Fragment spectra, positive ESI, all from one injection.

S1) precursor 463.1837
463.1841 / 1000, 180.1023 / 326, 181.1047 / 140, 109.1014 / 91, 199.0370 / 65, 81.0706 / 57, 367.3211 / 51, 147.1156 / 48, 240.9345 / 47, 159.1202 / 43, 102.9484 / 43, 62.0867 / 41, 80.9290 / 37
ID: [M+Na]+ of C24H28N2O6; best candidate, uncertain: Diferuloyl putrescine, COc1cc(C=CC(=O)NCCCCNC(=O)C=Cc2ccc(O)c(OC)c2)ccc1O. Class: Cinnamic acids and derivatives. A better scan would help confirm this. Confidence 0.62. RT 3.7 min.
Peaks:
81.0706 C6H9+
109.1014 C8H13+
180.1023 C10H14NO2+
199.0370 C10H8NaO3+
463.1841 C24H28N2NaO6+ precursor
Ranked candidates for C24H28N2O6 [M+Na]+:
0.62 Diferuloyl putrescine, COc1cc(C=CC(=O)NCCCCNC(=O)C=Cc2ccc(O)c(OC)c2)ccc1O
0.04 COc1ccc(C=CC(=O)NCCCCNC(=O)C=Cc2ccc(OC)c(O)c2)cc1O
0.34 something else

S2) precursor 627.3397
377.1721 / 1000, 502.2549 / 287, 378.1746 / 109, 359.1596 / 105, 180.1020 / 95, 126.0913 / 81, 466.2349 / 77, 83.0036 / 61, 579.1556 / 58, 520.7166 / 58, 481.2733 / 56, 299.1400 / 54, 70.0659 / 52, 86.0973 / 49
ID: Ion formula probably C33H47N4O8+. Confidence 0.63. RT 3.7 min.
Peaks:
70.0659 C4H8N+
86.0973 C5H12N+
126.0913 C7H12NO+
180.1020 C10H14NO2+
299.1400 C17H19N2O3+
359.1596 C19H23N2O5+
377.1721 C19H25N2O6+
466.2349 C26H32N3O5+
502.2549 C26H36N3O7+

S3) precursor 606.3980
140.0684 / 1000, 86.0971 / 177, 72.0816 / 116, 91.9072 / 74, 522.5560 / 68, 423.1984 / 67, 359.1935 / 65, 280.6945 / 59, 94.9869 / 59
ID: Fragments with one fitting formula: 86.0971 C5H12N+, 72.0816 C4H10N+. Ranked ion formulas (unconfirmed): C32H57NNaO8+ 0.08. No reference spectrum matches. RT 3.8 min.

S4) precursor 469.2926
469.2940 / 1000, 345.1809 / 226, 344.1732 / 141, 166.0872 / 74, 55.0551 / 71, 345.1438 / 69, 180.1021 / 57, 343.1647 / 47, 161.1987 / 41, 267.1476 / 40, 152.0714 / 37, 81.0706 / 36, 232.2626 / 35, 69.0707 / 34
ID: Ion formula C27H42NaO5+; adduct and structure open. This ion alone may not settle the call. RT 3.8 min.

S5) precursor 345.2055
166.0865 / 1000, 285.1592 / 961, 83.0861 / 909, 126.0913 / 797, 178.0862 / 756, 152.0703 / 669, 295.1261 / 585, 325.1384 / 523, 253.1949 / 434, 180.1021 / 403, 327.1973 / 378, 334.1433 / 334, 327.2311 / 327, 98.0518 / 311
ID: Ion formula C21H29O4+; adduct and structure open. A better scan would help confirm this. RT 3.9 min.

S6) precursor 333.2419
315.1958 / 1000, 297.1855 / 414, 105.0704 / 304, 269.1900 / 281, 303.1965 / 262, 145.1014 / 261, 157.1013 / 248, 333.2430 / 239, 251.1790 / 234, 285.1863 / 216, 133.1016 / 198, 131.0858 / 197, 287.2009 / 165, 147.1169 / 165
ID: Ion formula C21H33O3+; adduct and structure open. A better scan would help confirm this. Confidence 0.98. RT 3.9 min.
Peaks:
105.0704 C8H9+
131.0858 C10H11+
133.1016 C10H13+
145.1014 C11H13+
147.1169 C11H15+
157.1013 C12H13+
251.1790 C19H23+ (loss of C2H10O3)
269.1900 C19H25O+ (loss of C2H8O2)
285.1863 C19H25O2+ (loss of C2H8O)
287.2009 C19H27O2+ (loss of C2H6O)
303.1965 C19H27O3+ (loss of C2H6)
333.2430 C21H33O3+ precursor
Ranked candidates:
0.26 Alfaxalone, CC(=O)C1CCC2C3CCC4CC(O)CCC4(C)C3C(=O)CC12C as [M+H]+
0.13 Pregnanetriolone, CC(O)C1(O)CCC2C3CCC4CC(O)CCC4(C)C3C(=O)CC21C as [M+H-H2O]+
0.13 Tetrahydrocorticosterone, CC12CC(O)C3C(CCC4CC(O)CCC43C)C1CCC2C(=O)CO as [M+H-H2O]+
0.12 21-Hydroxypregnenolone, CC12CCC(O)CC1=CCC1C2CCC2(C)C(C(=O)CO)CCC12 as [M+H]+
0.36 something else

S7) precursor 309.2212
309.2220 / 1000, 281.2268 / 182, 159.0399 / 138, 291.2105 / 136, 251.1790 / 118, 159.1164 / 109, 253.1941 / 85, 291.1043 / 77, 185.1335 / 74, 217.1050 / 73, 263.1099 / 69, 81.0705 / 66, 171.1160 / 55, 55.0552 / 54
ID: Ion formula C22H29O+; adduct and structure open. A better scan would help confirm this. Confidence 0.90. RT 4.0 min.
Peaks:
55.0552 C4H7+
81.0705 C6H9+
159.1164 C12H15+
185.1335 C14H17+
251.1790 C19H23+ (loss of C3H6O)
281.2268 C21H29+ (loss of CO)
291.2105 C22H27+ (loss of H2O)
309.2220 C22H29O+ precursor

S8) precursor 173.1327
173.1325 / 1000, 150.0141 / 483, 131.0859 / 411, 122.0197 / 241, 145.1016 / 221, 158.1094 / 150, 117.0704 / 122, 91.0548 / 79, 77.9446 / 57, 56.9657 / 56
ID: Ion formula C13H17+; adduct and structure open. Confidence 1.00. RT 4.0 min.
Peaks:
91.0548 C7H7+ (loss of C6H10)
117.0704 C9H9+ (loss of C4H8)
131.0859 C10H11+ (loss of C3H6)
145.1016 C11H13+ (loss of C2H4)
158.1094 C12H14+•
173.1325 C13H17+ precursor
Ranked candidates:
0.10 4,6,7-trimethyl-1,2,3,4-tetrahydronaphthalen-1-ol, Cc1cc2c(cc1C)C(O)CCC2C as [M+H-H2O]+
0.04 2,2,4,7-tetramethyl-1,3-dihydroinden-1-ol, Cc1ccc(C)c2c1CC(C)(C)C2O as [M+H-H2O]+
0.03 1,1,6-Trimethyl-1,2-dihydronaphthalene, Cc1ccc2c(c1)C=CCC2(C)C as [M+H]+
0.83 something else

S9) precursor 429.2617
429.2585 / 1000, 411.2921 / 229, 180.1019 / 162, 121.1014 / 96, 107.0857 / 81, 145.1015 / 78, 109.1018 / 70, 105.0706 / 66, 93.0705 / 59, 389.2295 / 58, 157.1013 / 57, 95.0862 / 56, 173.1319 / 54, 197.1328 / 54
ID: Fragments with one fitting formula: 157.1013 C12H13+, 145.1015 C11H13+, 121.1014 C9H13+, 109.1018 C8H13+, 107.0857 C8H11+, 105.0706 C8H9+, 95.0862 C7H11+, 93.0705 C7H9+. No formula scored well. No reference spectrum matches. RT 4.0 min.

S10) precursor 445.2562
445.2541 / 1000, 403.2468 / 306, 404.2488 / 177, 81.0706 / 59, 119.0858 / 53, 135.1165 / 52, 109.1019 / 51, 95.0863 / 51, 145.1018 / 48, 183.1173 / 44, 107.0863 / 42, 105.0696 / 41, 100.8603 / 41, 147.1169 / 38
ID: Precursor loses C2H2O to 403.2468. Fragments with one fitting formula: 147.1169 C11H15+, 145.1018 C11H13+, 135.1165 C10H15+, 119.0858 C9H11+, 109.1019 C8H13+, 107.0863 C8H11+, 105.0696 C8H9+, 95.0863 C7H11+, 81.0706 C6H9+. No formula scored well. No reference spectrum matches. RT 4.0 min.

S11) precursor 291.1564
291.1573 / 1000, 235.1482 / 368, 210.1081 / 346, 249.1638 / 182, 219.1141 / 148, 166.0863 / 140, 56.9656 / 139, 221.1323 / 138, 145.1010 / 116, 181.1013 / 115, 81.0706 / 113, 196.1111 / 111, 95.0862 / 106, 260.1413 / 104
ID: Ion formula probably C15H24NaO4+. A better scan would help confirm this. RT 4.0 min.

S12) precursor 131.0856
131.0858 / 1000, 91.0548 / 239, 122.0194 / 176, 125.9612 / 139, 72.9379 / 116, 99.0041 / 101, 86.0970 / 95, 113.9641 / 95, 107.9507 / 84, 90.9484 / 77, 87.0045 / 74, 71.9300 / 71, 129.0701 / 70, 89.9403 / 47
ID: Fragments with one fitting formula: 129.0701 C10H9+, 91.0548 C7H7+. No formula scored well. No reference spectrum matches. RT 4.0 min.

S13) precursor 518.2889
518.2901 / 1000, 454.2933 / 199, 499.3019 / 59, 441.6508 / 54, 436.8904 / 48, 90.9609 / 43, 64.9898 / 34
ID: Ion formula probably C27H45NNaO5S+. A better scan would help confirm this. Confidence 0.69. RT 4.1 min.
Peaks:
90.9609 C3NaS+
454.2933 C26H41NNaO4+ (loss of CH4OS)
518.2901 C27H45NNaO5S+ precursor

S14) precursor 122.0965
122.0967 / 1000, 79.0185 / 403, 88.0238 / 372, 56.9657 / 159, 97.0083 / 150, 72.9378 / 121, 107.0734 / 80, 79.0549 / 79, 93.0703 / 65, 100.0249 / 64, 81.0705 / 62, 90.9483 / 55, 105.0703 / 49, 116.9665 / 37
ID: C8H12N+; most likely C8H11N as [M+H]+. No structure assigned. RT 4.1 min.

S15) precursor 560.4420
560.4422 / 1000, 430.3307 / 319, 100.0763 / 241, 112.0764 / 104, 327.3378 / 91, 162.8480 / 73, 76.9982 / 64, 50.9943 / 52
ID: C33H58N3O4+; most likely C33H57N3O4 as [M+H]+. No structure assigned. Confidence 0.74. RT 4.1 min.
Peaks:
100.0763 C5H10NO+
112.0764 C6H10NO+
327.3378 C20H43N2O+
430.3307 C27H44NO3+
560.4422 C33H58N3O4+ precursor
Ranked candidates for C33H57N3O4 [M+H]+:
0.17 CC(=O)NCCCCNCCCNC(=O)CC=C(C)C1CCC2C3C(O)CC4CC(O)CCC4(C)C3CCC12C (in silico)
0.83 something else

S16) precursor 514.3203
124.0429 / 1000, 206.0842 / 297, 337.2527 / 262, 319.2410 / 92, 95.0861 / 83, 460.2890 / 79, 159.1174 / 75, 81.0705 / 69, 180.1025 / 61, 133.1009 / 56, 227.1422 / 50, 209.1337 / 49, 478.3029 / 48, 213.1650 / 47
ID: Tentatively CC(CCC(=O)NCCS(C)(=O)=O)C1CCC2C3C(O)CC4CC(O)CCC4(C)C3CC(O)C12C or a related isomer (C27H47NO6S, [M+H]+). Confidence 0.51. RT 4.1 min.
Peaks:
81.0705 C6H9+
95.0861 C7H11+
124.0429 C3H10NO2S+
133.1009 C10H13+
159.1174 C12H15+
180.1025 C10H14NO2+
206.0842 C8H16NO3S+
209.1337 C16H17+
213.1650 C16H21+
337.2527 C24H33O+
460.2890 C27H42NO3S+ (loss of 3 H2O)
Ranked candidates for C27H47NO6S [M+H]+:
0.25 CC(CCC(=O)NCCS(C)(=O)=O)C1CCC2C3C(O)CC4CC(O)CCC4(C)C3CC(O)C12C
0.06 CC(CCC(=O)NCCS(C)(=O)=O)C1CCC2C3C(O)C(O)C4CC(O)CCC4(C)C3CCC12C (in silico)
0.69 something else

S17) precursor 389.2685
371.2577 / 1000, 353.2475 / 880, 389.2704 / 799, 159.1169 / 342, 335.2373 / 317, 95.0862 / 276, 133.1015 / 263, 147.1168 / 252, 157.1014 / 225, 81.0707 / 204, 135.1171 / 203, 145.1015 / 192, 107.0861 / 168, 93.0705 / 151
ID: Likely CC(CCC(=O)O)C1CCC2C3C(O)C(O)C4CC(O)CCC4(C)C3CC(O)C12C or a close isomer (C24H40O6, [M+H-2H2O]+). Confidence 0.81. RT 4.2 min.
Peaks:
81.0707 C6H9+
93.0705 C7H9+
95.0862 C7H11+
107.0861 C8H11+
133.1015 C10H13+
135.1171 C10H15+
145.1015 C11H13+
147.1168 C11H15+
157.1014 C12H13+
159.1169 C12H15+
335.2373 C24H31O+ (loss of 3 H2O)
353.2475 C24H33O2+ (loss of 2 H2O)
371.2577 C24H35O3+ (loss of H2O)
389.2704 C24H37O4+ precursor
Ranked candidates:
0.11 3beta,7alpha,12alpha-Trihydroxychol-5-en-24-oic Acid, CC(CCC(=O)O)C1CCC2C3C(O)C=C4CC(O)CCC4(C)C3CC(O)C12C as [M+H-H2O]+
0.05 CC(CCC(=O)O)C1CCC2C3C(O)C(O)C4CC(O)CCC4(C)C3CC(O)C12C as [M+H-2H2O]+
0.04 CC(CCC(=O)O)C1CCC2C3C(=O)C(O)C4CC(O)CCC4(C)C3CCC12C as [M+H-H2O]+
0.80 something else

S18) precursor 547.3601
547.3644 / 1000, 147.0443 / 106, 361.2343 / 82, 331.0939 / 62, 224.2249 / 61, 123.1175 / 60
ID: Ion formula probably C30H52NaO7+. A better scan would help confirm this. Confidence 0.77. RT 4.2 min.
Peaks:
123.1175 C9H15+
147.0443 C9H7O2+
361.2343 C20H34NaO4+
547.3644 C30H52NaO7+ precursor

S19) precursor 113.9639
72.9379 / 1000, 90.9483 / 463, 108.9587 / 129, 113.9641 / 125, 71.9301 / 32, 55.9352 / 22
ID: Likely iron adduct ion: FeC2H4NO+. Confidence 0.97. RT 4.2 min.

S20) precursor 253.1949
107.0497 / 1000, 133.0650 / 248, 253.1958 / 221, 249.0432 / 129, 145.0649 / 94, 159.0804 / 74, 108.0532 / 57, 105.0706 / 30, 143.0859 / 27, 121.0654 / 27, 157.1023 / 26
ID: Ion formula C19H25+; adduct and structure open. A better scan would help confirm this. Much of the strong signal is not assigned to this ion. RT 4.2 min.

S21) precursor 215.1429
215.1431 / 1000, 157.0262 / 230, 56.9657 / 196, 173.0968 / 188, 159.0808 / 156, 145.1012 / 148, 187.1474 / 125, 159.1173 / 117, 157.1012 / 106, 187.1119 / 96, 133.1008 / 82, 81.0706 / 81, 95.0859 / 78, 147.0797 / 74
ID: Ion formula C15H19O+; adduct and structure open. Confidence 1.00. RT 4.3 min.
Peaks:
81.0706 C6H9+
95.0859 C7H11+
133.1008 C10H13+ (loss of C5H6O)
145.1012 C11H13+ (loss of C4H6O)
157.1012 C12H13+ (loss of C3H6O)
159.0808 C11H11O+ (loss of C4H8)
159.1173 C12H15+ (loss of C3H4O)
173.0968 C12H13O+ (loss of C3H6)
187.1119 C13H15O+ (loss of C2H4)
215.1431 C15H19O+ precursor
Ranked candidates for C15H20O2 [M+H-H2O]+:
0.26 C=C1C(=O)OC2CC3(C)CCCC(=C)C3CC12
0.05 Frullanolide, C=C1C(=O)OC2C3=C(C)CCCC3(C)CCC12
0.69 something else

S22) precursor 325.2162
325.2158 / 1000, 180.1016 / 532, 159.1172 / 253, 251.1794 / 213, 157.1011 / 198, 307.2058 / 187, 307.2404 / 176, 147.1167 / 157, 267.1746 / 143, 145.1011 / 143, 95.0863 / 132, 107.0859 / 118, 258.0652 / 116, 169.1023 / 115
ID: Ion formula C22H29O2+; adduct and structure open. Confidence 1.00. RT 4.3 min.
Peaks:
95.0863 C7H11+
107.0859 C8H11+
145.1011 C11H13+
147.1167 C11H15+
157.1011 C12H13+
159.1172 C12H15+
169.1023 C13H13+
251.1794 C19H23+ (loss of C3H6O2)
267.1746 C19H23O+ (loss of C3H6O)
307.2058 C22H27O+ (loss of H2O)
325.2158 C22H29O2+ precursor

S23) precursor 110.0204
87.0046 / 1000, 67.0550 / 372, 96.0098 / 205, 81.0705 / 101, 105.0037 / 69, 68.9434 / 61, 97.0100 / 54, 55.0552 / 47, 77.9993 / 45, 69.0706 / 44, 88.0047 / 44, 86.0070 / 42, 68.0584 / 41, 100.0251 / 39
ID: Likely magnesium adduct ion: MgC2H4N3O+. A better scan would help confirm this. Confidence 0.90. RT 4.3 min.

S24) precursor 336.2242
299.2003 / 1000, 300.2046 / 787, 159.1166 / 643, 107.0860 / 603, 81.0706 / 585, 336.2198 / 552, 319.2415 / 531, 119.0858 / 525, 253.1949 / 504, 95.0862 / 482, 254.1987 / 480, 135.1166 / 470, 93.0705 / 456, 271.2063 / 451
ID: C20H31O4+; most likely C20H30O4 as [M+H]+. No structure assigned. The selected precursor is its M+1 isotope peak. Confidence 0.80. RT 4.3 min.

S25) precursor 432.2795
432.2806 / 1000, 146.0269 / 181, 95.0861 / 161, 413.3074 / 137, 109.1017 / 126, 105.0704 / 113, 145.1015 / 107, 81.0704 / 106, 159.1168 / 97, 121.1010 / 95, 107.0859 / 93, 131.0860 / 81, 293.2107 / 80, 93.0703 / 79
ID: Ion formula probably C24H40NaO5+. The selected precursor is its M+1 isotope peak. Confidence 0.68. RT 4.4 min.

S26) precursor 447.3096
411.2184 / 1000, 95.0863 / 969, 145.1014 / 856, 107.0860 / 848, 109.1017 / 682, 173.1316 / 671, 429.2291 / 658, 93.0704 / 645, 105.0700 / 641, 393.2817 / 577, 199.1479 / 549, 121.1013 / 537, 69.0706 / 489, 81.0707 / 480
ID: Ion formula probably C27H43O5+. Confidence 0.77. RT 4.4 min.
Peaks:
69.0706 C5H9+
81.0707 C6H9+
93.0704 C7H9+
95.0863 C7H11+
105.0700 C8H9+
107.0860 C8H11+
109.1017 C8H13+
121.1013 C9H13+
145.1014 C11H13+
199.1479 C15H19+

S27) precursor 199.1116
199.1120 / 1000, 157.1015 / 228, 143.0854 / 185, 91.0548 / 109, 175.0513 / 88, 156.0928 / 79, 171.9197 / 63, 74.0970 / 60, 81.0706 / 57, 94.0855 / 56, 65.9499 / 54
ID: Ion formula probably C14H15O+. A better scan would help confirm this. Confidence 0.73. RT 4.4 min.
Peaks:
81.0706 C6H9+
91.0548 C7H7+
143.0854 C11H11+ (loss of C3H4O)
156.0928 C12H12+•
157.1015 C12H13+ (loss of C2H2O)
199.1120 C14H15O+ precursor

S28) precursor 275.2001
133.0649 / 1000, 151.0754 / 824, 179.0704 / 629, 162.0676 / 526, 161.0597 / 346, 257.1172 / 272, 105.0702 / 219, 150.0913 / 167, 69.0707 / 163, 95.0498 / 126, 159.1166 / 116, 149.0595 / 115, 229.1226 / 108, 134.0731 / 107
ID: Ion formula probably C18H27O2+. Confidence 0.83. RT 4.4 min.
Peaks:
69.0707 C5H9+
95.0498 C6H7O+
105.0702 C8H9+
133.0649 C9H9O+
134.0731 C9H10O+•
149.0595 C9H9O2+
151.0754 C9H11O2+
159.1166 C12H15+
161.0597 C10H9O2+
162.0676 C10H10O2+•

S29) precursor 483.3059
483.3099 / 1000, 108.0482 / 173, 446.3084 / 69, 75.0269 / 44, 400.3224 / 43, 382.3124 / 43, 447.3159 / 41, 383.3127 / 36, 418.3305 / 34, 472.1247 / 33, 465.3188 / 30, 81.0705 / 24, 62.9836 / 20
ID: Ion formula probably C28H44NaO5+. This ion alone may not settle the call. RT 4.4 min.

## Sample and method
Species: Rattus norvegicus
Instrument: Q Exactive
Time: time point 4
Strain: Sprague Dawley
Sleep: sleep deprivation
Latitude and longitude as deposited: 42.06 N, 87.67 W
Extract: methanol-water methanol-water (1:1)
Treatment: prebiotic diet (GOS and polydextrose)
Material: feces
Method: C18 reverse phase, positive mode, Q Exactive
Study: ONR Primary - Stool and Plasma
